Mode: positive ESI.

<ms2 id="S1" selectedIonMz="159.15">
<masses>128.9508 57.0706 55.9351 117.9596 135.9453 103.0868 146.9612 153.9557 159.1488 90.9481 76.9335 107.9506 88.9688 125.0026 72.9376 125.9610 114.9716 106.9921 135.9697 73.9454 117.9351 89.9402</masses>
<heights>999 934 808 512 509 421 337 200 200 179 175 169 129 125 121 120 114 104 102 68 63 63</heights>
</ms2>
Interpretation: Low-mass fragments fit 103.0868 C4H11N2O+, 57.0706 C4H9+. No confident formula. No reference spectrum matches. RT 4.5 min.

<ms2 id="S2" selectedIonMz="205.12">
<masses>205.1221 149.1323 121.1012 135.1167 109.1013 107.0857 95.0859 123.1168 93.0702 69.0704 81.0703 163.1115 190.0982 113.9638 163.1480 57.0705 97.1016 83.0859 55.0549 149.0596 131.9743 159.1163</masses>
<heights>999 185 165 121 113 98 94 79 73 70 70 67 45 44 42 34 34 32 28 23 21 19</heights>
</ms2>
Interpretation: Low-mass fragments fit 149.1323 C11H17+, 123.1168 C9H15+, 109.1013 C8H13+, 107.0857 C8H11+, 97.1016 C7H13+, 95.0859 C7H11+, 93.0702 C7H9+, 83.0859 C6H11+, 81.0703 C6H9+, 69.0704 C5H9+, 57.0705 C4H9+, 55.0549 C4H7+. No confident formula. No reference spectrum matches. RT 4.5 min.

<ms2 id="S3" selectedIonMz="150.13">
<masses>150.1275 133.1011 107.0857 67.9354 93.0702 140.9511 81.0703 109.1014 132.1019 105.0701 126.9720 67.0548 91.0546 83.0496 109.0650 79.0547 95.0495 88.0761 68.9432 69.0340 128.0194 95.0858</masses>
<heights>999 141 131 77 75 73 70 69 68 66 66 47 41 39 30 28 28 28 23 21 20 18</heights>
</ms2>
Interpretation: Low-mass fragments fit 95.0858 C7H11+, 93.0702 C7H9+, 91.0546 C7H7+, 81.0703 C6H9+, 79.0547 C6H7+, 67.0548 C5H7+. No confident formula. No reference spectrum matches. RT 4.4 min.

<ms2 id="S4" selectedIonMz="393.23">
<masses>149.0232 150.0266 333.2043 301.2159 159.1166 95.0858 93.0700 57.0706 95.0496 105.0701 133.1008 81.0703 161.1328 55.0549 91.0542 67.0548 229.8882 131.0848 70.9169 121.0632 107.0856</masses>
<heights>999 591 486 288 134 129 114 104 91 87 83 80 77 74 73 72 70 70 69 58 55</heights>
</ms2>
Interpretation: Low-mass fragments fit 161.1328 C12H17+, 159.1166 C12H15+, 107.0856 C8H11+, 105.0701 C8H9+, 95.0858 C7H11+, 95.0496 C6H7O+, 93.0700 C7H9+, 91.0542 C7H7+, 81.0703 C6H9+, 67.0548 C5H7+, 55.0549 C4H7+. No confident formula. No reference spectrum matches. RT 4.4 min.

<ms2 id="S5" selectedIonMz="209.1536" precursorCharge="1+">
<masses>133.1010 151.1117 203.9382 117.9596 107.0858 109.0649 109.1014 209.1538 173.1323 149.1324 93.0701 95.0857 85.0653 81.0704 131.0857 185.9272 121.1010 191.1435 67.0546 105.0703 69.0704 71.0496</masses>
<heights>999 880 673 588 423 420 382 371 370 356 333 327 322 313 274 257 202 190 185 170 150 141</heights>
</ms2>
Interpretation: Low-mass fragments fit 151.1117 C10H15O+, 149.1324 C11H17+, 109.1014 C8H13+, 109.0649 C7H9O+, 107.0858 C8H11+, 105.0703 C8H9+, 95.0857 C7H11+, 93.0701 C7H9+, 85.0653 C5H9O+, 81.0704 C6H9+, 71.0496 C4H7O+, 69.0704 C5H9+, 67.0546 C5H7+. No confident formula. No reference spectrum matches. RT 4.5 min.

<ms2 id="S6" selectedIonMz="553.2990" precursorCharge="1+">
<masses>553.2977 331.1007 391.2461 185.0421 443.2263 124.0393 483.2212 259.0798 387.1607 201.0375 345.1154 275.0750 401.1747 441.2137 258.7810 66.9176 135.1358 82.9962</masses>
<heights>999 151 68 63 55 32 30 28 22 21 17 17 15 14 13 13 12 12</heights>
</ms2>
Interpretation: Low-mass fragments fit 124.0393 C6H6NO2+. No confident formula. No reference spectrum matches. RT 4.3 min.

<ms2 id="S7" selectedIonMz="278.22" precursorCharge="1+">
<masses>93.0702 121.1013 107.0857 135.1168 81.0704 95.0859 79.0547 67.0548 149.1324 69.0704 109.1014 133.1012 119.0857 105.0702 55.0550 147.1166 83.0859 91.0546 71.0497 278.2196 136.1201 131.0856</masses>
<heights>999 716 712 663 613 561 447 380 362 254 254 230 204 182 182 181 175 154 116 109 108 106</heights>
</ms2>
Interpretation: Ion formula probably C18H29O2+. The selected precursor is its M+1 isotope peak. RT 4.5 min.

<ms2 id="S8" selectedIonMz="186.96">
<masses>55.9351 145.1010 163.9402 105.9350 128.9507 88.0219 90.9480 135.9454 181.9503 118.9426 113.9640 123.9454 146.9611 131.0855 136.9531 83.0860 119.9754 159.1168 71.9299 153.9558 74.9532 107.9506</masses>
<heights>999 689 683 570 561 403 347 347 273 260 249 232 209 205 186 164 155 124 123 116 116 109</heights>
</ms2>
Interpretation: Likely inorganic or metal-containing ion. RT 4.4 min.

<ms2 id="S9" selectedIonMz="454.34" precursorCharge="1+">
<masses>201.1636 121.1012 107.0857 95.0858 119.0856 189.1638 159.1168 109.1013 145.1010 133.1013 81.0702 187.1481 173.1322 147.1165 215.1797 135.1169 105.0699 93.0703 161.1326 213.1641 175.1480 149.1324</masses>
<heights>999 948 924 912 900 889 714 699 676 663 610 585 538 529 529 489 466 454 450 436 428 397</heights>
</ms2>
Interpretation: Ion formula C30H45O3+; adduct and structure open. The selected precursor is its M+1 isotope peak. RT 4.5 min.

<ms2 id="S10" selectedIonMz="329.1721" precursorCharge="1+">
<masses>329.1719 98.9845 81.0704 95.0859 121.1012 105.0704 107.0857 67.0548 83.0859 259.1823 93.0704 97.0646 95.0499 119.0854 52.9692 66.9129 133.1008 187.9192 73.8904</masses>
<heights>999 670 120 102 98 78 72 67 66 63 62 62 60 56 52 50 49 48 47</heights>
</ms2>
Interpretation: Low-mass fragments fit 119.0854 C9H11+, 107.0857 C8H11+, 105.0704 C8H9+, 97.0646 C6H9O+, 95.0859 C7H11+, 95.0499 C6H7O+, 93.0704 C7H9+, 83.0859 C6H11+, 81.0704 C6H9+, 67.0548 C5H7+. No confident formula. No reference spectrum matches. RT 4.5 min.

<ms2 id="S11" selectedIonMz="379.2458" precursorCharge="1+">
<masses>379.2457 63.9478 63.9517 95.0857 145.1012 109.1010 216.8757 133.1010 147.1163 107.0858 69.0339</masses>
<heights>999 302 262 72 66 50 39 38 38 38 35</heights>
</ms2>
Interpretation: Low-mass fragments fit 109.1010 C8H13+, 107.0858 C8H11+, 95.0857 C7H11+, 69.0339 C4H5O+. No confident formula. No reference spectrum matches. RT 4.5 min.

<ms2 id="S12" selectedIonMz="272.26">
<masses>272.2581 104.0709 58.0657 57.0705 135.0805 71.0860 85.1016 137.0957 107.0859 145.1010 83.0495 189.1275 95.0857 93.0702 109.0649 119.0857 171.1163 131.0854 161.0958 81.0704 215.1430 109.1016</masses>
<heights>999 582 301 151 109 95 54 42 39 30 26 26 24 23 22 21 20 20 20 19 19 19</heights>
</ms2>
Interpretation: Low-mass fragments fit 104.0709 C4H10NO2+, 85.1016 C6H13+, 71.0860 C5H11+, 58.0657 C3H8N+, 57.0705 C4H9+. No confident formula. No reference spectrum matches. RT 4.5 min.

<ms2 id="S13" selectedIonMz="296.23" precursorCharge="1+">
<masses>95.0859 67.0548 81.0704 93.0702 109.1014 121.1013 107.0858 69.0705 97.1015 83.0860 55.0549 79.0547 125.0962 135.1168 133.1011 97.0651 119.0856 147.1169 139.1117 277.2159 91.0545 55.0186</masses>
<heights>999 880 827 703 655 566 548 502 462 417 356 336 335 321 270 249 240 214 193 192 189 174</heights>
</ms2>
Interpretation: Ion formula C18H31O3+; adduct and structure open. The selected precursor is its M+1 isotope peak. RT 4.5 min.

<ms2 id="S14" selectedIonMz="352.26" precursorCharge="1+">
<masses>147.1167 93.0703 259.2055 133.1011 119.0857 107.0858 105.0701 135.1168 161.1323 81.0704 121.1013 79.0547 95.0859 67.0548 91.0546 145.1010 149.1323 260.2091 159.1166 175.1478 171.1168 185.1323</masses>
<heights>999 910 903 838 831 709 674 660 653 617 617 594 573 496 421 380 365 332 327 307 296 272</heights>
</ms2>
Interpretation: Low-mass fragments fit 171.1168 C13H15+, 161.1323 C12H17+, 159.1166 C12H15+, 149.1323 C11H17+, 119.0857 C9H11+, 107.0858 C8H11+, 105.0701 C8H9+, 95.0859 C7H11+, 93.0703 C7H9+, 91.0546 C7H7+, 81.0704 C6H9+, 79.0547 C6H7+, 67.0548 C5H7+. No confident formula. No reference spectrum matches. RT 4.4 min.

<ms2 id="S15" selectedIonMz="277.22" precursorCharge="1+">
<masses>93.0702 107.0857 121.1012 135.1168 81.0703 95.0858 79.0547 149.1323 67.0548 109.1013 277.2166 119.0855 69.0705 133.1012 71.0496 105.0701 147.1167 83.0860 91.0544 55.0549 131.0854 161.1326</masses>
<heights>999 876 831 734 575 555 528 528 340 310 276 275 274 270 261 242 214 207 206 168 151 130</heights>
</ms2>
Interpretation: Low-mass fragments fit 71.0496 C4H7O+, 69.0705 C5H9+, 67.0548 C5H7+, 55.0549 C4H7+. No confident formula. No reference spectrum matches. RT 4.5 min.

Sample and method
Source: Euphorbiaceae
Acquired on: Q-Exactive Plus
Preparation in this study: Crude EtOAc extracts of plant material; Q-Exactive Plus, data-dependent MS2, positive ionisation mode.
Method: Q-Exactive Plus, ddMS2, positive mode
Material: plant crude extract
Extract: ethyl acetate
Setting: New Caledonia
Dataset: New Caledonian Euphorbiaceae part1
Repository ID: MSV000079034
